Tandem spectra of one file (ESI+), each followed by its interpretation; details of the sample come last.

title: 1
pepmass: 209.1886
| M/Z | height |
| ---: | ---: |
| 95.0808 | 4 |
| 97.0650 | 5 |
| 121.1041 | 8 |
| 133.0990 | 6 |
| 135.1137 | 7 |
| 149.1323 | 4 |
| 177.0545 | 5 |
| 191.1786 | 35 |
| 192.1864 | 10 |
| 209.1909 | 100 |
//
The ion is C14H25O+. A better scan would help confirm this. (p = 0.98). Retention 6.1 min.
Peak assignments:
  209.1909: C14H25O+ (precursor)
  191.1786: C14H23+ loss of H2O
  149.1323: C11H17+ loss of C3H8O
  97.0650: C6H9O+

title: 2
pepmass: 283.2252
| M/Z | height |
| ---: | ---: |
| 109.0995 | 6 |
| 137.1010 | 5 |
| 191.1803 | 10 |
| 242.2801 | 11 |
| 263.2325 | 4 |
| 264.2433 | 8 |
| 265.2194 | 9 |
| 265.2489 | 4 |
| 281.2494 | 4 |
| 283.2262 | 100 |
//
The ion is C17H31O3+. A better scan would help confirm this. Retention 6.1 min.

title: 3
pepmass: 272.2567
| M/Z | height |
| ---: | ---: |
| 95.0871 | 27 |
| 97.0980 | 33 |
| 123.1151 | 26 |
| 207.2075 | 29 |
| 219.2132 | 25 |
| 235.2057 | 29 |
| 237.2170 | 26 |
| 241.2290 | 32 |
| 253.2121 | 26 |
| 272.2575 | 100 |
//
Ion formula probably C16H34NO2+. Some main peaks are unassigned, so the spectrum may be mixed. Retention 6.1 min.

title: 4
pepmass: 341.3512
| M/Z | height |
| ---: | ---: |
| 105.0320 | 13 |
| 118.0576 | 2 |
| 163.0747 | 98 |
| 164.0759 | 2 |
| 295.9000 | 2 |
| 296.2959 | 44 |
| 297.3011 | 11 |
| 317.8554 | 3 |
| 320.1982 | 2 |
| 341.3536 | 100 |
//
The ion is C21H45N2O+. A better scan would help confirm this. Retention 6.1 min.

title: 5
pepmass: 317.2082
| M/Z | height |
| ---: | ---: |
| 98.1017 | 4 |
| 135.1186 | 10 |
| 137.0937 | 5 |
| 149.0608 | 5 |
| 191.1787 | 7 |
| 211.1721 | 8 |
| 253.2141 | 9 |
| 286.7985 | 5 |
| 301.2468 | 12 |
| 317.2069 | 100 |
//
Ion formula probably C20H29O3+. A better scan would help confirm this. Retention 6.1 min.

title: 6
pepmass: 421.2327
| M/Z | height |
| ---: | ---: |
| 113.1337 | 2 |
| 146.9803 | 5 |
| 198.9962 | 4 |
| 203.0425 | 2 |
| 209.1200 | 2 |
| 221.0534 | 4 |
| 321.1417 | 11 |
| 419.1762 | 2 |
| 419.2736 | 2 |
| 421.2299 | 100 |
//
Tentatively Tri(butoxyethyl)phosphate, CCCCOCCOP(=O)(OCCOCCCC)OCCOCCCC (C18H39O7P, [M+Na]+). Likely class: Organic phosphoric acids and derivatives. (p = 0.61). Retention 6.2 min.
Peak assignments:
  421.2299: C18H39NaO7P+ (precursor)
  321.1417: C12H27NaO6P+
  221.0534: C6H15NaO5P+
  203.0425: C6H13NaO4P+
  198.9962: C2H9NaO7P+
  146.9803: C2H5NaO4P+
Candidates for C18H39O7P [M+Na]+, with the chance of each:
  Tri(butoxyethyl)phosphate, CCCCOCCOP(=O)(OCCOCCCC)OCCOCCCC (70%)
  other (30%)

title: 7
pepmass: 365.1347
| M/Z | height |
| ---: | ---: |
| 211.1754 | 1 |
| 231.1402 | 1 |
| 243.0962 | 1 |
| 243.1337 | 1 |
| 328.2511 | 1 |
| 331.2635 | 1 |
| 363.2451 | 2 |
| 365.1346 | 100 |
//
Ion formula probably C20H22NaO5+. Retention 6.2 min.

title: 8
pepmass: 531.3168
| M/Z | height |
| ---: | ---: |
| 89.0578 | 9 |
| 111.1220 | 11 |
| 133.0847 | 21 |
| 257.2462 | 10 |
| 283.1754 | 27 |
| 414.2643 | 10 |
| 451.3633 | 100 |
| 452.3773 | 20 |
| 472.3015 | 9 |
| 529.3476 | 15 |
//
Likely formula C24H50O10S ([M+H]+, ion C24H51O10S+). A better scan would help confirm this. (p = 0.70). Retention 6.2 min.
Peak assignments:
  451.3633: C24H51O7+ loss of SO3
  283.1754: C12H27O7+
  257.2462: C16H33O2+
  133.0847: C6H13O3+
Candidates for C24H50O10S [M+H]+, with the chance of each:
  CCCCCCCCCCCCOCCOCCOCCOCCOCCOCCOS(=O)(=O)O (24%)
  other (76%)

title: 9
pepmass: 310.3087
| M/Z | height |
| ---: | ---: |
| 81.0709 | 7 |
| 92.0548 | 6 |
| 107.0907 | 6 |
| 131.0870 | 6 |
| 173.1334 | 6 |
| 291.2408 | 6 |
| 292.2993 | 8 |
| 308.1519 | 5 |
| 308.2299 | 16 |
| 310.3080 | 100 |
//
Ion formula probably C20H40NO+. A better scan would help confirm this. Retention 6.2 min.

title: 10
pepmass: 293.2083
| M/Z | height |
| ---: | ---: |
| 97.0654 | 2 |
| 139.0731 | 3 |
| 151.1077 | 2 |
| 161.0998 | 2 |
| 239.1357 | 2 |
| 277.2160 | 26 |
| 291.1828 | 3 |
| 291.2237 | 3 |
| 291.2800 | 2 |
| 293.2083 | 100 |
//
The ion is C16H30NaO3+. This ion alone may not settle the call. Retention 6.2 min.

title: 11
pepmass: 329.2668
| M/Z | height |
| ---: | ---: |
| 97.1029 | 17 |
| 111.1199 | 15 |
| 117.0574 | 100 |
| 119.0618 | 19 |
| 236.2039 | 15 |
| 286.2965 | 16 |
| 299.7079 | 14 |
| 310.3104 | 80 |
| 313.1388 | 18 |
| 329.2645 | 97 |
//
Ion formula probably C19H37O4+. A better scan would help confirm this. Some main peaks are unassigned, so the spectrum may be mixed. Retention 6.3 min.

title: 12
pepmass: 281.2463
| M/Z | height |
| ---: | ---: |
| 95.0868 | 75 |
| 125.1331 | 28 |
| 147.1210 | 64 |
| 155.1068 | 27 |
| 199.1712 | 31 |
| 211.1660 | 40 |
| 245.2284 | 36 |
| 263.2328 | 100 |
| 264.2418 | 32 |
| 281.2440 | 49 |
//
Ion formula probably C18H33O2+. Retention 6.3 min.

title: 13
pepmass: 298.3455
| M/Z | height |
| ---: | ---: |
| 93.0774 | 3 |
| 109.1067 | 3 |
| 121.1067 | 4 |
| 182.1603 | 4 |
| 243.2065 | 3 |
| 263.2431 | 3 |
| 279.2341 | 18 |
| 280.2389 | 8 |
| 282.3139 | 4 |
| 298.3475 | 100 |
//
Ion formula probably C20H44N+. Retention 6.3 min.

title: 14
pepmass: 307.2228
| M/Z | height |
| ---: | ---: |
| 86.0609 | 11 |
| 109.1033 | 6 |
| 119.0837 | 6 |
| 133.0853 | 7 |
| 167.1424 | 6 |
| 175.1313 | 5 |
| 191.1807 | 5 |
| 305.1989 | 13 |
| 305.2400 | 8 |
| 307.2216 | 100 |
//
The ion is C17H32NaO3+. This ion alone may not settle the call. Retention 6.3 min.

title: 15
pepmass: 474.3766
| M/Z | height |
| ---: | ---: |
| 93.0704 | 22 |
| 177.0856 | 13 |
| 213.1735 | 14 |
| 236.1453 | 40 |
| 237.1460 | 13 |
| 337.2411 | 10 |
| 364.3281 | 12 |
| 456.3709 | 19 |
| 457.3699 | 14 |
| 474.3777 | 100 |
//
Ion formula probably C26H52NO6+. A better scan would help confirm this. Retention 6.3 min.

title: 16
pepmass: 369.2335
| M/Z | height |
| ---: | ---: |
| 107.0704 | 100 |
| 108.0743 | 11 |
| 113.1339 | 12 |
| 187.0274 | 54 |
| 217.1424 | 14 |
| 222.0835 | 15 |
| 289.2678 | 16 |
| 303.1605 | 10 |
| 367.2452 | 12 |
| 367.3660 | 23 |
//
Precursor loses HPO3 to 289.2678. Retention 6.3 min.

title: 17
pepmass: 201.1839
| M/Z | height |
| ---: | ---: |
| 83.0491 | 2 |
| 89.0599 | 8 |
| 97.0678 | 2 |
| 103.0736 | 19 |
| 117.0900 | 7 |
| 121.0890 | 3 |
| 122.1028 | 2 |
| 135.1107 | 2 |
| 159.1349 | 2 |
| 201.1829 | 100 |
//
Likely formula C12H24O2 ([M+H]+, ion C12H25O2+). Likely class: Fatty Acyls. A better scan would help confirm this. (p = 0.89). Retention 6.3 min.
Peak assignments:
  201.1829: C12H25O2+ (precursor)
  117.0900: C6H13O2+ loss of C6H12
  103.0736: C5H11O2+ loss of C7H14
  83.0491: C5H7O+

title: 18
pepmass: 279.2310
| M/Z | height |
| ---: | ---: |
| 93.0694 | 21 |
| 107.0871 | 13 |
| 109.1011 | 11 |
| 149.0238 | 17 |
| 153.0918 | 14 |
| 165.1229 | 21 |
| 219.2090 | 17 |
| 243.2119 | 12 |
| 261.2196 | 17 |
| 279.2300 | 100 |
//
The ion is C18H31O2+. Retention 6.3 min.

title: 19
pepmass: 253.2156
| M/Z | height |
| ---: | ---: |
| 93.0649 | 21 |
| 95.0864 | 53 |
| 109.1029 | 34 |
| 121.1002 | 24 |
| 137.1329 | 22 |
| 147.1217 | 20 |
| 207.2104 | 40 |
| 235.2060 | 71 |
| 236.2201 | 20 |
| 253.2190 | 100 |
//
Precursor loses CH2O2 to 207.2104. Candidate ion formulas, none certain: C16H29O2+ (score 0.89, explains 42%). The first would be C16H28O2 as [M+H]+. If C16H29O2+: main product ions: 235.2060 C16H27O+, 207.2104 C15H27+, 137.1329 C10H17+, 121.1002 C9H13+, 95.0864 C7H11+. Retention 6.3 min.

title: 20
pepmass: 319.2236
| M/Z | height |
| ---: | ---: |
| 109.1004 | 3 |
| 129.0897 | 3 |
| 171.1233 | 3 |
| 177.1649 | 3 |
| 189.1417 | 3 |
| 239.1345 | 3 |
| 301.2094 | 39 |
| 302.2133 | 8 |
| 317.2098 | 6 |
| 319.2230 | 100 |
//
Ion formula probably C18H32NaO3+. Retention 6.3 min.

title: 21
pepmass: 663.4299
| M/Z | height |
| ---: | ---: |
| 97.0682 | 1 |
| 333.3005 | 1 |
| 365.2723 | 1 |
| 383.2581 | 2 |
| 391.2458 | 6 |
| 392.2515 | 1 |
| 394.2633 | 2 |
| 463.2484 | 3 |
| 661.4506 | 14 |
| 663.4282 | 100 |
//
The ion is C32H64NaO12+. This ion alone may not settle the call. Retention 6.3 min.

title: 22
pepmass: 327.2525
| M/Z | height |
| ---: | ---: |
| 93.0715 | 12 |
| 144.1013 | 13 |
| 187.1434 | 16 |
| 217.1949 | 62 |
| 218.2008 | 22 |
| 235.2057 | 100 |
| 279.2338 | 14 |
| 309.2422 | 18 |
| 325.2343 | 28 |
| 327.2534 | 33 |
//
Tentatively the lipid MG 16:2 (C19H34O4, [M+H]+). (p = 0.58). Retention 6.3 min.
Peak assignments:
  327.2534: C19H35O4+ (precursor)
  309.2422: C19H33O3+ loss of H2O
  235.2057: C16H27O+ loss of C3H8O3
  217.1949: C16H25+

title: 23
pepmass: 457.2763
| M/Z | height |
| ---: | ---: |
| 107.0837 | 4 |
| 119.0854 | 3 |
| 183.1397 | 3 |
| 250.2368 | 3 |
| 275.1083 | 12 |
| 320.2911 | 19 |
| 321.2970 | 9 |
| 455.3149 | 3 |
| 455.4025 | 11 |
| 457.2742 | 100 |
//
Ion formula probably C22H42NaO8+. A better scan would help confirm this. Retention 6.4 min.

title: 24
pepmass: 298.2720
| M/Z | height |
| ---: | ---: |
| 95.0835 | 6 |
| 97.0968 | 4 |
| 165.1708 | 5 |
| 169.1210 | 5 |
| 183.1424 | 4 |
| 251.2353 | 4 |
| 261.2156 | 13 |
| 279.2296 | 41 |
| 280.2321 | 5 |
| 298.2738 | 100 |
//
Ion formula probably C18H36NO2+. Retention 6.4 min.

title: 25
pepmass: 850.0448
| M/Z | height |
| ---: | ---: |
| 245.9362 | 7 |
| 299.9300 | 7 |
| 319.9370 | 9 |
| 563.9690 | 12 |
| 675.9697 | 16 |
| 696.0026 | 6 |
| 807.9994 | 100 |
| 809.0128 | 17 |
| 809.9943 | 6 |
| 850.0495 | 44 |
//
Precursor loses C3H6 to 807.9994. Retention 6.4 min.

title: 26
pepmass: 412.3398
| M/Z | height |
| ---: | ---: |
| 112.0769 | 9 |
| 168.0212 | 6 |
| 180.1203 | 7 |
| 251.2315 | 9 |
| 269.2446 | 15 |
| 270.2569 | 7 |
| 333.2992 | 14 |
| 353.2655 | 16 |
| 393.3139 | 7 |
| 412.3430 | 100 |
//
Ion formula probably C24H46NO4+. A better scan would help confirm this. Retention 6.4 min.

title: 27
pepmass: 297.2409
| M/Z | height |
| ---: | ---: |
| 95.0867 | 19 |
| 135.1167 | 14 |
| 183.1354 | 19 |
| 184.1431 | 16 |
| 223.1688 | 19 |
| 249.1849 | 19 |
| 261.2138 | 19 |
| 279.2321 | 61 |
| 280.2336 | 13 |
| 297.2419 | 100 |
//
The ion is C18H33O3+. Retention 6.4 min.

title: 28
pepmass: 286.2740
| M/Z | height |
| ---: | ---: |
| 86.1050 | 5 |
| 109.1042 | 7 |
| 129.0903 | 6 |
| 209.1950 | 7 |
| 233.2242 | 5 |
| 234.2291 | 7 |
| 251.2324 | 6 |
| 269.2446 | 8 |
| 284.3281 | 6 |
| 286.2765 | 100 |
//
No confident match or formula. Retention 6.4 min.

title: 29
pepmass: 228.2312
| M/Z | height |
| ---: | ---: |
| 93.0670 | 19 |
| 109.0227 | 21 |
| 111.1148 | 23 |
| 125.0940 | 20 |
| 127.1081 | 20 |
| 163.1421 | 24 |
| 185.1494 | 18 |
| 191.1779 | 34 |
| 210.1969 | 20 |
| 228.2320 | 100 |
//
Ion formula probably C14H30NO+. A better scan would help confirm this. Some main peaks are unassigned, so the spectrum may be mixed. Retention 6.4 min.

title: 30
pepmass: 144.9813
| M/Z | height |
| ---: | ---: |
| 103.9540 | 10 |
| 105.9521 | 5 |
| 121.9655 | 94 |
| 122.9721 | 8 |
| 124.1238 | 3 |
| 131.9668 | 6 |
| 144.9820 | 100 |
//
Reads as inorganic or metal-containing ion. (p = 0.80). Retention 6.4 min.

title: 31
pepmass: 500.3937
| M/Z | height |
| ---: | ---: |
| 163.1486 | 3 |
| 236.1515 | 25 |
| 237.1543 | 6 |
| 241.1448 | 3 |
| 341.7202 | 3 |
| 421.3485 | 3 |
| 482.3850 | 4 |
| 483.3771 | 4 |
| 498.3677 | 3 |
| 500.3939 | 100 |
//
Ion formula probably C28H54NO6+. Retention 6.4 min.

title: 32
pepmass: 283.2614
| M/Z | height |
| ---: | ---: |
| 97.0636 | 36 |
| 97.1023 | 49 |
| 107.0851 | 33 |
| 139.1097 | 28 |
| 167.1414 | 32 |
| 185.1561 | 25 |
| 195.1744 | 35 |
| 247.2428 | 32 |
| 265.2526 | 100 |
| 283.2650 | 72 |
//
Unassigned. Retention 6.5 min.

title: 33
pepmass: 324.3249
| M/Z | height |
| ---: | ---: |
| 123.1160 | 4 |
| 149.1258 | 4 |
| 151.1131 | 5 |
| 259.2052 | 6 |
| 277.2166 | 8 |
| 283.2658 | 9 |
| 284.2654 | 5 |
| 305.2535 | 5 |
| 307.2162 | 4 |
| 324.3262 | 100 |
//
Ion formula probably C21H42NO+. A better scan would help confirm this. Retention 6.5 min.

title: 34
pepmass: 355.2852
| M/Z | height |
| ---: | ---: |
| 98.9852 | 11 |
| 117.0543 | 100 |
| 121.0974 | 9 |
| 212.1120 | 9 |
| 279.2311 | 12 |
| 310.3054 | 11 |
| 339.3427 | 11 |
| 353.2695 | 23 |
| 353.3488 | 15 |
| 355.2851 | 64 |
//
Ion formula probably C21H39O4+. A better scan would help confirm this. (p = 0.80). Retention 6.5 min.
Peak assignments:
  355.2851: C21H39O4+ (precursor)
  279.2311: C18H31O2+ loss of C3H8O2
  117.0543: C5H9O3+

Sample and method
Species: Homo sapiens
MS platform: maXis
Preparation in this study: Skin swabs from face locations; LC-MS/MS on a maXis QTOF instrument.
Time: day 14, 4 hours after use
Treatment: Colgate facial cleanser
Material: facial skin swab
Data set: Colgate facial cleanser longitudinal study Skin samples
